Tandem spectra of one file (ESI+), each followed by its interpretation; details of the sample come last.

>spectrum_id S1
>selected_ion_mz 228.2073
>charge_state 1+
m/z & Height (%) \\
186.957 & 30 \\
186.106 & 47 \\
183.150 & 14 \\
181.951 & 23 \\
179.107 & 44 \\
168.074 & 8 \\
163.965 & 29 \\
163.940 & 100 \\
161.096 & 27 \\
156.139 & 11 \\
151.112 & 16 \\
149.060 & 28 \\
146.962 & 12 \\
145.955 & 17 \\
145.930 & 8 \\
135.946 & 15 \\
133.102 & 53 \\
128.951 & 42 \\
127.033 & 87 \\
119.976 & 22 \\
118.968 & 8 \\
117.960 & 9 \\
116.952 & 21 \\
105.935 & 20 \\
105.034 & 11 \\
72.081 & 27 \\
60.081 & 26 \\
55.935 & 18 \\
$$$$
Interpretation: Losses from the precursor: C2H7N to 183.150. Ion formula probably C12H26N3O+. This scan alone may not settle the call. Some main peaks are unassigned, so the spectrum may be mixed. Observed at 3.1 min.

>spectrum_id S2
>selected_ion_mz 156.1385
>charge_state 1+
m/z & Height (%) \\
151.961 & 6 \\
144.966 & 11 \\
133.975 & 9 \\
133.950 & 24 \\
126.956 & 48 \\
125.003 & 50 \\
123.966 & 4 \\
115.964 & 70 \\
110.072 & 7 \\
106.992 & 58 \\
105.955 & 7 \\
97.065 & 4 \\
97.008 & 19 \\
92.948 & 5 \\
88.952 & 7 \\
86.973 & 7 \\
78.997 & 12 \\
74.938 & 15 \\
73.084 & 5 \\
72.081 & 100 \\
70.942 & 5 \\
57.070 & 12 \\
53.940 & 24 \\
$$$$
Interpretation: Composition C9H18NO+; not identified further. This scan alone may not settle the call. Some main peaks are unassigned, so the spectrum may be mixed. Observed at 3.2 min.

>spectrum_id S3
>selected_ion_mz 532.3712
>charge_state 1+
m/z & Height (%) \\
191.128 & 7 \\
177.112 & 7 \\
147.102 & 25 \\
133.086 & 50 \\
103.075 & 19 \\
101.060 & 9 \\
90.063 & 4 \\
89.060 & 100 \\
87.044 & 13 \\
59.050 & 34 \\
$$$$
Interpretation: Likely formula C24H50O11 ([M+NH4]+, ion C24H54NO11+). Observed at 3.2 min.
Ranked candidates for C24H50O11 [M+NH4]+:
- COCCOCCOCCOCCOCCOCCOCCOCCOCCOCCOC(C)C: 0.17
- other: 0.83

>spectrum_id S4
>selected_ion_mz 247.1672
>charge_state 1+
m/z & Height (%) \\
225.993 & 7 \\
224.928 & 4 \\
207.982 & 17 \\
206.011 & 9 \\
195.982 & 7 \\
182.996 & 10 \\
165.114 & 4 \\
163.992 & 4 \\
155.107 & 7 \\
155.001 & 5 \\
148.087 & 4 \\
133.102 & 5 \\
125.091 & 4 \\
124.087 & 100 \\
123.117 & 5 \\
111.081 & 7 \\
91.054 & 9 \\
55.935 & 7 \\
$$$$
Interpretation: Ion formula probably C12H19N6+. This scan alone may not settle the call. Observed at 3.2 min.

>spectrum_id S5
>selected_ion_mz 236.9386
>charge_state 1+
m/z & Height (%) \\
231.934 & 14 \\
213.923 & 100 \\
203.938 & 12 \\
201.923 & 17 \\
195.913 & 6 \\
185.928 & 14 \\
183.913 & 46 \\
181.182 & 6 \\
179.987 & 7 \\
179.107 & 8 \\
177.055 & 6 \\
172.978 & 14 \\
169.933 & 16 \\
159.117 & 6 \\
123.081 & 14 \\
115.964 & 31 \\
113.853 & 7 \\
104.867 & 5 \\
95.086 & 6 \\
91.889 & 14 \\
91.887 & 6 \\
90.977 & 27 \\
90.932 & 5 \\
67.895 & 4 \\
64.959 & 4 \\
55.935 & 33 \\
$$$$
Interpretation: Reads as inorganic or metal-containing ion. Observed at 3.2 min.

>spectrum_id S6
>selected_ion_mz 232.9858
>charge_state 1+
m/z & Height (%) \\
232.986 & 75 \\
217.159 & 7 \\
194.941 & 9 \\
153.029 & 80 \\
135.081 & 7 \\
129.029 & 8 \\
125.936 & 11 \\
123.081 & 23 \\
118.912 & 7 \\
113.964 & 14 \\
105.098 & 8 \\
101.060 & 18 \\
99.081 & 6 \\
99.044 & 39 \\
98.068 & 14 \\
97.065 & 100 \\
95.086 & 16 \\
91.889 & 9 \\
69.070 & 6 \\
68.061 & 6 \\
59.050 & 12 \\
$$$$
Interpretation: Losses from the precursor: SO3 to 153.029. No formula scored well. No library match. Observed at 3.2 min.

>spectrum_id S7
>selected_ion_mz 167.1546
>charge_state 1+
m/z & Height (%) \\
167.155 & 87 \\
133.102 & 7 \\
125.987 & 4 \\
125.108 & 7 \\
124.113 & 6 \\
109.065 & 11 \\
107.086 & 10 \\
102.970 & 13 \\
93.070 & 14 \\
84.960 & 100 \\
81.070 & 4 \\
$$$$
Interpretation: Ion formula probably C10H19N2+. This spectrum alone may not be enough to confirm it. Some main peaks are unassigned, so the spectrum may be mixed. Observed at 3.2 min.

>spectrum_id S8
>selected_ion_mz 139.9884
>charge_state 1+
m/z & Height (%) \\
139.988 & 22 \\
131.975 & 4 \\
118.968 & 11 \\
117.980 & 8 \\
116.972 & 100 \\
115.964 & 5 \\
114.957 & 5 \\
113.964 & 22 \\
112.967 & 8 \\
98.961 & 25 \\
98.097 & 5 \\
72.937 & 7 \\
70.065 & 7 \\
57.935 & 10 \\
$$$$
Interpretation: Reads as inorganic or metal-containing ion. Observed at 3.2 min.

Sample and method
Organism or sample type: Homo sapiens
MS platform: Q Exactive
Study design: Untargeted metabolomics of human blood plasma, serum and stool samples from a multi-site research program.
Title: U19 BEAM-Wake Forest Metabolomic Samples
